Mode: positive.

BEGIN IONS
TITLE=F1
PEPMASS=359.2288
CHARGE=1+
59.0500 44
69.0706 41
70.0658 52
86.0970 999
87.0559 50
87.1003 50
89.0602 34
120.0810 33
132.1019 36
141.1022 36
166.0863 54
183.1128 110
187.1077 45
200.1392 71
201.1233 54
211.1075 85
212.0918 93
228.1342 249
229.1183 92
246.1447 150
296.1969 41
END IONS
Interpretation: [M+H]+ of C16H30N4O5; a weak lead is Leu-Asn-Ile, CCC(C)C(NC(=O)C(CC(N)=O)NC(=O)C(N)CC(C)C)C(=O)O or something close to it. Retention time: 2.5 min.
Chance of each structure for C16H30N4O5 [M+H]+: Leu-Asn-Ile, CCC(C)C(NC(=O)C(CC(N)=O)NC(=O)C(N)CC(C)C)C(=O)O: 17%; Ile-Asn-Ile, CCC(C)C(N)C(=O)NC(CC(N)=O)C(=O)NC(C(=O)O)C(C)CC: 12%; Ile-Asn-Leu, CCC(C)C(N)C(=O)NC(CC(N)=O)C(=O)NC(CC(C)C)C(=O)O: 7%; Leu-Asn-Leu, CC(C)CC(N)C(=O)NC(CC(N)=O)C(=O)NC(CC(C)C)C(=O)O: 6%; something else: 58%

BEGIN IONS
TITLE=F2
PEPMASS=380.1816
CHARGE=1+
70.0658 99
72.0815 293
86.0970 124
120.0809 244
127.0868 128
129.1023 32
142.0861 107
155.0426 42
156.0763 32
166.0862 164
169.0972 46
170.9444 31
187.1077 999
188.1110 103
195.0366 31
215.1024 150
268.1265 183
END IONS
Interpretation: Main product ions: 187.1077 C8H15N2O3+, 72.0815 C4H10N+. [M+H]+ of C18H25N3O6; a weak lead is Asp-Val-Phe, CC(C)C(NC(=O)C(N)CC(=O)O)C(=O)NC(Cc1ccccc1)C(=O)O or something close to it. Likely class: Polypeptides. Retention time: 2.5 min.
Chance of each structure for C18H25N3O6 [M+H]+: Asp-Val-Phe, CC(C)C(NC(=O)C(N)CC(=O)O)C(=O)NC(Cc1ccccc1)C(=O)O: 67%; something else: 33%

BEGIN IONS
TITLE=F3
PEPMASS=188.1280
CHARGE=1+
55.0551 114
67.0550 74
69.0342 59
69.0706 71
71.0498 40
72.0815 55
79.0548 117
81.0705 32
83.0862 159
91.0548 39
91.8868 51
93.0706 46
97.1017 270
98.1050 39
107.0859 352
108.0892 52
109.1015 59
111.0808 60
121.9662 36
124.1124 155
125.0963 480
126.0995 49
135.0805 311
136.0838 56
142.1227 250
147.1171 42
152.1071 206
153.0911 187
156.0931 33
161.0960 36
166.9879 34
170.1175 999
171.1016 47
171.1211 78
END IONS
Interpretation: Fragments: 170.1175 C9H16NO2+, 125.0963 C8H13O+. Tentatively 9-amino-9-oxononanoic acid, NC(=O)CCCCCCCC(=O)O (C9H17NO3, [M+H]+). Likely class: Fatty Acyls. Retention time: 2.6 min.
Chance of each structure for C9H17NO3 [M+H]+: 9-amino-9-oxononanoic acid, NC(=O)CCCCCCCC(=O)O: 51%; 8-amino-7-oxononanoic acid, CC(N)C(=O)CCCCCC(=O)O: 7%; 8-amino-2-methyl-8-oxooctanoic acid, CC(CCCCCC(N)=O)C(=O)O: 5%; something else: 37%

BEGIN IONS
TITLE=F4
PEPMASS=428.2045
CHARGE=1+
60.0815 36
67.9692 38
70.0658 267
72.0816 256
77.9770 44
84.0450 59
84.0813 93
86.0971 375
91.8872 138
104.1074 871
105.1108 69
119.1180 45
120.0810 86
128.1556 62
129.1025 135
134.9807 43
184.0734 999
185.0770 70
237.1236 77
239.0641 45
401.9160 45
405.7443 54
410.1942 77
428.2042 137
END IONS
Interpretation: Main product ions: 184.0734 C5H15NO4P+, 104.1074 C5H14NO+, 86.0971 C5H12N+, 84.0813 C5H10N+, 72.0816 C4H10N+, 70.0658 C4H8N+. Likely the lipid LPC 9:1;O2 (C17H34NO9P, [M+H]+). Retention time: 2.6 min.

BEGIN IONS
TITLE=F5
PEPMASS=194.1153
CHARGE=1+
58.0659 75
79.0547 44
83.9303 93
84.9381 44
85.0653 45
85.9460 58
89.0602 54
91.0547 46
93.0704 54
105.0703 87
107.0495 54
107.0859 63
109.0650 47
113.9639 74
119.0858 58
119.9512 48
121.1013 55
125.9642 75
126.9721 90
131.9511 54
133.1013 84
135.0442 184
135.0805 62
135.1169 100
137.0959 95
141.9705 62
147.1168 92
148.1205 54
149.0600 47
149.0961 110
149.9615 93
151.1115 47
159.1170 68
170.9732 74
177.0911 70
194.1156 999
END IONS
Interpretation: Fragments with one fitting formula: 89.0602 C4H9O2+, 85.0653 C5H9O+. Retention time: 2.6 min.

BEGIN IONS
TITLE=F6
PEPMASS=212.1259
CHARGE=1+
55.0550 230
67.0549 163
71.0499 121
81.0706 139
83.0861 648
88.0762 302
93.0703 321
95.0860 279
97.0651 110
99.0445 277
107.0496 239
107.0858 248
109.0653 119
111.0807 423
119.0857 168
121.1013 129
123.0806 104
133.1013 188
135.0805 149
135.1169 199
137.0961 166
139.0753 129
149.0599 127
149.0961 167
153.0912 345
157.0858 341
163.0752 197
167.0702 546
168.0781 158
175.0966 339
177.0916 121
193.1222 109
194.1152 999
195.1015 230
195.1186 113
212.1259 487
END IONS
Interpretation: Mass differences fit H2O to 194.1152. Fragments with one fitting formula: 88.0762 C4H10NO+, 83.0861 C6H11+. Retention time: 2.6 min.

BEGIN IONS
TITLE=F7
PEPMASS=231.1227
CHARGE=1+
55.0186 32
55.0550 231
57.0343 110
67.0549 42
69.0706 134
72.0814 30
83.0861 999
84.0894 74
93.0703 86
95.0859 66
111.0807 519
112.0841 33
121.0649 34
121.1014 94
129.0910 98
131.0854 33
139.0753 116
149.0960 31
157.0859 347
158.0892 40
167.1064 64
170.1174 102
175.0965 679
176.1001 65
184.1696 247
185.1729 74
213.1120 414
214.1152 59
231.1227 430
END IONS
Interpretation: Fragment formulas: 175.0965 C8H15O4+, 111.0807 C7H11O+, 83.0861 C6H11+. C11H19O5+; most likely C11H18O5 as [M+H]+. No structure assigned. Retention time: 2.6 min.
Chance of each structure for C11H18O5 [M+H]+: 8-(oxiran-2-ylmethoxy)-8-oxooctanoic acid, O=C(O)CCCCCCC(=O)OCC1CO1: 28%; something else: 72%

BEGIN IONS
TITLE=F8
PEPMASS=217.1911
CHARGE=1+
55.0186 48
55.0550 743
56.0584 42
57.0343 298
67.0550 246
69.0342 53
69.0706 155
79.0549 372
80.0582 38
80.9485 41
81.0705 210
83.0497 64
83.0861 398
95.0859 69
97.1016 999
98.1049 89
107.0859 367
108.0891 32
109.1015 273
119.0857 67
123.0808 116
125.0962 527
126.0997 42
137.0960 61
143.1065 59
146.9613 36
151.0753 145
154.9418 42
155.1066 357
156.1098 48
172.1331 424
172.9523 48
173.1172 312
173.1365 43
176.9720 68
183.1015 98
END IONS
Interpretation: Ion formula probably C11H25N2O2+. Another ion of the same compound would help confirm this. Retention time: 2.6 min.

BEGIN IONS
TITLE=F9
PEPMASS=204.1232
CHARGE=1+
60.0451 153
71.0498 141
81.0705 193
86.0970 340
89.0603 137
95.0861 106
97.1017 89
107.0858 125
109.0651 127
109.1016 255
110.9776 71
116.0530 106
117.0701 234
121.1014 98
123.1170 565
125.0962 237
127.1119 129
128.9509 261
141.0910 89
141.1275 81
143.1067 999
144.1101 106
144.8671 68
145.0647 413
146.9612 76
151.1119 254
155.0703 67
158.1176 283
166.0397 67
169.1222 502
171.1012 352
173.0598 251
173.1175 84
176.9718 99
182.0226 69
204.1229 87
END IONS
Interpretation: Main product ions: 143.1067 C8H15O2+, 86.0970 C5H12N+. Ion formula probably C9H18NO4+. Retention time: 2.6 min.

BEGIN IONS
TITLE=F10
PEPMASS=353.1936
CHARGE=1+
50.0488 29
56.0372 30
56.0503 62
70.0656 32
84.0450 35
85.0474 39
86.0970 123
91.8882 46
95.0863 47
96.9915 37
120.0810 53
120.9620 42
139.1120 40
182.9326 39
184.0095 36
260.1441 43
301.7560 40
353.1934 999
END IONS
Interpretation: Fragments with one fitting formula: 139.1120 C9H15O+, 120.0810 C8H10N+, 86.0970 C5H12N+. Retention time: 2.6 min.

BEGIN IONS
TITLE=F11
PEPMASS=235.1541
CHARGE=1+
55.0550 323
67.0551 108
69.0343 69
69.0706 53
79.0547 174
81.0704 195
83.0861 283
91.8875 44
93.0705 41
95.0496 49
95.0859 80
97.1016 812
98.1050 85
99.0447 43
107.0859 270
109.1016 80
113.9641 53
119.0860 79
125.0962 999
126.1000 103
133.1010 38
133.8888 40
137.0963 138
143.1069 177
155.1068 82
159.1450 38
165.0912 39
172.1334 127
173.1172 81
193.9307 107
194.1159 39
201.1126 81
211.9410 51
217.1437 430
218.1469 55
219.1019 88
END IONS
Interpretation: Tentatively the lipid MG 8:0;O (C11H22O5, [M+H]+). Retention time: 2.6 min.

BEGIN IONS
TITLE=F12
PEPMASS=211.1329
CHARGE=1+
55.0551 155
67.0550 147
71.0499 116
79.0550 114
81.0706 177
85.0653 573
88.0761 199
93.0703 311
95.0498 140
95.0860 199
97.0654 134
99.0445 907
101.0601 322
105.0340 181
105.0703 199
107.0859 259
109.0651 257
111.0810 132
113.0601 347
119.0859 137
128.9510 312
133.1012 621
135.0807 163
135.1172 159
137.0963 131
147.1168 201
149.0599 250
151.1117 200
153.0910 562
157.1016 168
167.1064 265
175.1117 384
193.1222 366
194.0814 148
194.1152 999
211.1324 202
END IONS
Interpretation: Main product ions: 153.0910 C9H13O2+, 133.1012 C10H13+, 99.0445 C5H7O2+, 85.0653 C5H9O+. C12H19O3+; most likely C12H18O3 as [M+H]+. No structure assigned. Retention time: 2.7 min.

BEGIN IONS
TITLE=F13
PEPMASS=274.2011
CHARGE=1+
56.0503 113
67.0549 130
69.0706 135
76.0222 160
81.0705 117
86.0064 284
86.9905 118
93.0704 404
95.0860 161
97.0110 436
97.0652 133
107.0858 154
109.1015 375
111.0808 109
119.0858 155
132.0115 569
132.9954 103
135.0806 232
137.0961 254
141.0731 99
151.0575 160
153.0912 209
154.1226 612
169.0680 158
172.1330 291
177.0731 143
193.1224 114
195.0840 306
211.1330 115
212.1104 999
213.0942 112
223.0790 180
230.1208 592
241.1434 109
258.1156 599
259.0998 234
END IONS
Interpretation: Ion formula probably C14H28NO4+. This scan alone may not settle the call. Some main peaks are unassigned, so the spectrum may be mixed. Retention time: 2.7 min.

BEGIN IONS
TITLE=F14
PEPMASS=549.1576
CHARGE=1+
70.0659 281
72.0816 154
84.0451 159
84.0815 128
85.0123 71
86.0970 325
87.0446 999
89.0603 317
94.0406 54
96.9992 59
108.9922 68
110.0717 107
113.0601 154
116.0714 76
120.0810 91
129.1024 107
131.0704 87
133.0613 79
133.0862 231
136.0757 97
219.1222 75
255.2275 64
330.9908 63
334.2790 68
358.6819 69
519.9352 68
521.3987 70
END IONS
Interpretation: Fragments with one fitting formula: 89.0603 C4H9O2+, 87.0446 C4H7O2+, 86.0970 C5H12N+. Retention time: 2.7 min.

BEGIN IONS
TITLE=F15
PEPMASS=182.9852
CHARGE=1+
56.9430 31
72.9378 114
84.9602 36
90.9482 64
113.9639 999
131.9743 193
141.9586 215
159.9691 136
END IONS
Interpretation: Reads as inorganic or metal-containing ion. Retention time: 2.7 min.

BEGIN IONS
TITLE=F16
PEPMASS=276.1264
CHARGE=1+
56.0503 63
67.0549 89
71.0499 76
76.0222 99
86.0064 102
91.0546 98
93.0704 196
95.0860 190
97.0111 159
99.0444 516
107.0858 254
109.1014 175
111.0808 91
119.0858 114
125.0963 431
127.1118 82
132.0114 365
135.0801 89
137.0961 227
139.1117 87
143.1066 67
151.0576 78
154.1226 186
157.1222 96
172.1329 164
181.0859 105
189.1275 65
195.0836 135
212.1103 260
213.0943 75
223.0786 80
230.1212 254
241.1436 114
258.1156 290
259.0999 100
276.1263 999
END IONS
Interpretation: Peaks explained: 132.0114 C4H6NO2S+, 125.0963 C8H13O+, 99.0444 C5H7O2+. Tentatively 2-(7-carboxyheptyl)-1,3-thiazolidine-4-carboxylic acid, O=C(O)CCCCCCCC1NC(C(=O)O)CS1 (C12H21NO4S, [M+H]+). Likely class: Carboxylic acids and derivatives. Retention time: 2.7 min.
Chance of each structure for C12H21NO4S [M+H]+: 2-(7-carboxyheptyl)-1,3-thiazolidine-4-carboxylic acid, O=C(O)CCCCCCCC1NC(C(=O)O)CS1: 55%; something else: 45%

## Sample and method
Sample origin: Homo sapiens
MS platform: Q Exactive
Study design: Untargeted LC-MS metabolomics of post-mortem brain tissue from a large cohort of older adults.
Material: brain tissue
Dataset: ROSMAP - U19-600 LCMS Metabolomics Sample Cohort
Tags: brain
